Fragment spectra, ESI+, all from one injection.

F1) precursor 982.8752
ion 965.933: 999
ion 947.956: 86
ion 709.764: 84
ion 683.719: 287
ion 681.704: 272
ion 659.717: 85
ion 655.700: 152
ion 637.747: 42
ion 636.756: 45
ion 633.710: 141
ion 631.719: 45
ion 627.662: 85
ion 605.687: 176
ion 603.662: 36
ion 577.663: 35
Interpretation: Tentative composition C63H116NO6+. This scan alone may not settle the call. RT 4335 s.

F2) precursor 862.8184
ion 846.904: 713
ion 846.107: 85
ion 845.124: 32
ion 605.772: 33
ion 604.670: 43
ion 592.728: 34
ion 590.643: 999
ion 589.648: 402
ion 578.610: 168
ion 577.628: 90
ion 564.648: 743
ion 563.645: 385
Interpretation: Tentative composition C55H108NO5+. This scan alone may not settle the call. RT 4337 s.

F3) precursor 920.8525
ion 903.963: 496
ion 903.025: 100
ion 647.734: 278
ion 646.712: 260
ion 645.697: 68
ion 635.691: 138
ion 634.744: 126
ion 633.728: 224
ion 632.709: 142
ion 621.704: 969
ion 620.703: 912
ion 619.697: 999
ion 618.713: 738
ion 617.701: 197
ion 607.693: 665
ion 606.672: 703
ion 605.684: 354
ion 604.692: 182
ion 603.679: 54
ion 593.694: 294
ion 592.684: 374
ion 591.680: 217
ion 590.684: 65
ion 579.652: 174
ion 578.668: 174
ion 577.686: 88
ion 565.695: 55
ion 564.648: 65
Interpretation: Composition C58H112NO6+; not identified further. The selected precursor is its M+2 isotope peak. RT 4338 s.

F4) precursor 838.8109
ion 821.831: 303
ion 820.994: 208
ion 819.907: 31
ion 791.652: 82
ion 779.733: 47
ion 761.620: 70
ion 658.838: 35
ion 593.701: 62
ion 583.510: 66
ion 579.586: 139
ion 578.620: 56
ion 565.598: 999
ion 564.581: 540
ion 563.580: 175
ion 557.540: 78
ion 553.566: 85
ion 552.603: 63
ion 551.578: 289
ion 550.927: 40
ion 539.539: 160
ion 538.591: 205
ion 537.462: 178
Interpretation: Tentative composition C53H106NO5+. The selected precursor is its M+2 isotope peak. RT 4339 s.

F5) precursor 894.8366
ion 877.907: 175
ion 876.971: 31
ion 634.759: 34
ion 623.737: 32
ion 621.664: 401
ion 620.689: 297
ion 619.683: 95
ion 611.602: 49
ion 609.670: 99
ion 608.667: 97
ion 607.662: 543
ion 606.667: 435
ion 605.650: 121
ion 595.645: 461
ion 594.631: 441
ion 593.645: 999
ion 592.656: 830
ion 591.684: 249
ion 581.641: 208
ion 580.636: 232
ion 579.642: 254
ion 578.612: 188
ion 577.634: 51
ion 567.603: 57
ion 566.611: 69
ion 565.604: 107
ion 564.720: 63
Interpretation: Tentative composition C56H110NO6+. The selected precursor is its M+2 isotope peak. RT 4341 s.

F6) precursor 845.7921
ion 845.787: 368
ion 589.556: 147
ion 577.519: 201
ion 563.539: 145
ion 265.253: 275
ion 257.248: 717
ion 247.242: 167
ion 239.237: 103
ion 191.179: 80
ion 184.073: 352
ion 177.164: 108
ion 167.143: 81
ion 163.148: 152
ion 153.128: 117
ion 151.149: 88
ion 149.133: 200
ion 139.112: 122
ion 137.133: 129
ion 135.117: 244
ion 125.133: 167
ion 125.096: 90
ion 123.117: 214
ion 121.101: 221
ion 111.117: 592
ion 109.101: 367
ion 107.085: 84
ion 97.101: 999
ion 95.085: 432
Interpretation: Small ions: 111.117 C8H15+, 97.101 C7H13+, 95.085 C7H11+. RT 4341 s.

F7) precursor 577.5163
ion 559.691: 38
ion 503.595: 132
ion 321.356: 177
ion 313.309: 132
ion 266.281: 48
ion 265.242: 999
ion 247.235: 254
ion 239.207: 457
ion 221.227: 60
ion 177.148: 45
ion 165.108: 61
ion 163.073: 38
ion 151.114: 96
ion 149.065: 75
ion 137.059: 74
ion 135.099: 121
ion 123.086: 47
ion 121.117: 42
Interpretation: Composition C37H69O4+; not identified further. This scan alone may not settle the call. Some main peaks are unassigned, so the spectrum may be mixed. RT 4345 s.

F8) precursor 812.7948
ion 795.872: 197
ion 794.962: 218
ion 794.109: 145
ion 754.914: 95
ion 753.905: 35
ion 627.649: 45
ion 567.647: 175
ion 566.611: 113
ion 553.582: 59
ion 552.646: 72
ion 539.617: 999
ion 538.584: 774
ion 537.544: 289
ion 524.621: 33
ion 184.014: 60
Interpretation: Tentative composition C51H104NO5+. The selected precursor is its M+2 isotope peak. RT 4346 s.

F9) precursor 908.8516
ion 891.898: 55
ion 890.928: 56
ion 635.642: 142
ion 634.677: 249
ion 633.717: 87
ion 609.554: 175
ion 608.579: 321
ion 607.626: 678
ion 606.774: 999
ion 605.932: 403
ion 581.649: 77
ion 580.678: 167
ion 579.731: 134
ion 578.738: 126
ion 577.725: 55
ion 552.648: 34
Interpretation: Tentative composition C57H112NO6+. The selected precursor is its M+2 isotope peak. RT 4349 s.

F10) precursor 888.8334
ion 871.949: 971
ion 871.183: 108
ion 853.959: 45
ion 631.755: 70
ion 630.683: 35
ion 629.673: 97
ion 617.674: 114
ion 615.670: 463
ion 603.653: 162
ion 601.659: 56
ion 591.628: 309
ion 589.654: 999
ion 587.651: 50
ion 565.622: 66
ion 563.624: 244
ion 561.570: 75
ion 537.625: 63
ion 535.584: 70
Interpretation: Tentative composition C57H110NO5+. This scan alone may not settle the call. RT 4351 s.

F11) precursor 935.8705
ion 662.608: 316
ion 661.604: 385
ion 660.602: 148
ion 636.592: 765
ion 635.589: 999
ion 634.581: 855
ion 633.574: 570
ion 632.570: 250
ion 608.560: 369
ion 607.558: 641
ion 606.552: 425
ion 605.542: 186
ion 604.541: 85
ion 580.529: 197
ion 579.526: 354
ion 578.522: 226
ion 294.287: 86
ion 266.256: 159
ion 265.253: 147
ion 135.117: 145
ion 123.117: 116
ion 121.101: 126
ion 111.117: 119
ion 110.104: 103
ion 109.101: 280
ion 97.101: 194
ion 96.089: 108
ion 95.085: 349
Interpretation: Small ions: 109.101 C8H13+, 97.101 C7H13+, 95.085 C7H11+. RT 4352 s.

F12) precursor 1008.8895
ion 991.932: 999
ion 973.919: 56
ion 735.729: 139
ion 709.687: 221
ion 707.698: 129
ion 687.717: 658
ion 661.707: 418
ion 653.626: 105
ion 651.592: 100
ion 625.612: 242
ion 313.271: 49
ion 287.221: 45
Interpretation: Tentative composition C65H118NO6+. This scan alone may not settle the call. RT 4353 s.

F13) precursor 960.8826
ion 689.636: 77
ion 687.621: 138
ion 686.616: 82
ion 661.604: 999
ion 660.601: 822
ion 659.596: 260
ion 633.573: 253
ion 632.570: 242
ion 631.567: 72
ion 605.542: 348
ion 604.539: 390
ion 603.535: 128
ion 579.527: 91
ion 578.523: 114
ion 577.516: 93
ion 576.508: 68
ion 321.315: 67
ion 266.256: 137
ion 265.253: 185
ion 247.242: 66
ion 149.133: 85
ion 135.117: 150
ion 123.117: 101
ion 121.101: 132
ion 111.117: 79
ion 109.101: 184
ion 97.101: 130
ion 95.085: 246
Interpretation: Composition C61H116NO6+; not identified further. The selected precursor is its M+2 isotope peak. RT 4353 s.

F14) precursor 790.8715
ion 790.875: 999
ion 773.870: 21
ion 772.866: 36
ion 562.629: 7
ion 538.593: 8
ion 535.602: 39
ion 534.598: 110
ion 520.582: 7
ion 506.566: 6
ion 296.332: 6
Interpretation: [M+H]+ of C54H111NO; a weak lead is N,N-dioctadecyloctadecan-1-amine oxide, CCCCCCCCCCCCCCCCCC[N+]([O-])(CCCCCCCCCCCCCCCCCC)CCCCCCCCCCCCCCCCCC or something close to it. (p = 0.60). RT 4355 s.
Structure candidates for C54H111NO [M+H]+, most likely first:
  N,N-dioctadecyloctadecan-1-amine oxide, CCCCCCCCCCCCCCCCCC[N+]([O-])(CCCCCCCCCCCCCCCCCC)CCCCCCCCCCCCCCCCCC, p=0.60
  none of these, p=0.40

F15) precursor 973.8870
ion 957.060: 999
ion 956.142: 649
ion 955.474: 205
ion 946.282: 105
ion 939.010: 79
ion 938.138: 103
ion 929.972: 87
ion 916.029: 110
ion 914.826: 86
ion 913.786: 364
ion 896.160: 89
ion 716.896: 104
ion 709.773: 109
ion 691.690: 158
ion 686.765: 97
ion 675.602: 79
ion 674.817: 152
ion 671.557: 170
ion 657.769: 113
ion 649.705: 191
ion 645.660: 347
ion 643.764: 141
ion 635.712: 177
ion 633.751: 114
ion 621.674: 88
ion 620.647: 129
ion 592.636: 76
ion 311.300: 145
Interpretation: Tentative composition C61H117N2O6+. Another ion of the same compound would help confirm this. RT 4356 s.

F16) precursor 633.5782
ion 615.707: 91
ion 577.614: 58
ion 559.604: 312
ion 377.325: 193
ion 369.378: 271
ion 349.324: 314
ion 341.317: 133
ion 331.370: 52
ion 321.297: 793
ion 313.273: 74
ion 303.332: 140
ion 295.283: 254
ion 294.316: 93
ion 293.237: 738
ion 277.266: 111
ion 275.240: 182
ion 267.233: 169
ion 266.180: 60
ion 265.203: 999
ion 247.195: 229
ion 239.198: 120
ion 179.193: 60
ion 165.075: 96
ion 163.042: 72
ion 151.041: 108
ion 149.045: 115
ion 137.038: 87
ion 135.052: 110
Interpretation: Tentative composition C41H77O4+. This scan alone may not settle the call. Some main peaks are unassigned, so the spectrum may be mixed. RT 4357 s.

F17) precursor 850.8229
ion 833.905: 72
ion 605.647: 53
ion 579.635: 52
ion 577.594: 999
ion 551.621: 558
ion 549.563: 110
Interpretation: Tentative composition C54H108NO5+. This scan alone may not settle the call. (p = 0.81). RT 4358 s.

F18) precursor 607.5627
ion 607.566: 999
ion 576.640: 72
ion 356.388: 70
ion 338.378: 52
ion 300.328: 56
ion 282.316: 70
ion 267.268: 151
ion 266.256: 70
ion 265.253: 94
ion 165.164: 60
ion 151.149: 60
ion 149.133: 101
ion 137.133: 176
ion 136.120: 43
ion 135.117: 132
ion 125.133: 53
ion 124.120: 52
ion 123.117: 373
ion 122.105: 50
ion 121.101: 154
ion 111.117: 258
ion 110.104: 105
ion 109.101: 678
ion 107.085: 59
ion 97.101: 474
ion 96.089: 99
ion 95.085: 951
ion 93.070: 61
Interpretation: Tentative composition C39H75O4+. This scan alone may not settle the call. (p = 0.79). RT 4360 s.

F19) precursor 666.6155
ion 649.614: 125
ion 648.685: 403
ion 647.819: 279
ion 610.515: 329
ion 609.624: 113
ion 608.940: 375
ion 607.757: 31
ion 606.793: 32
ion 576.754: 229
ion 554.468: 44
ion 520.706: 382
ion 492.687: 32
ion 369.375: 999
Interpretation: Reads as inorganic or metal-containing ion. (p = 0.65). RT 4361 s.

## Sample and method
Organism: Homo sapiens
Acquired on: LTQ Orbitrap Velos
This injection: treatment: MERS-CoV delta4b mutant infection; time: 12 hours; method: lipidomics, positive mode; material: Calu-3 2B4 cells
Project: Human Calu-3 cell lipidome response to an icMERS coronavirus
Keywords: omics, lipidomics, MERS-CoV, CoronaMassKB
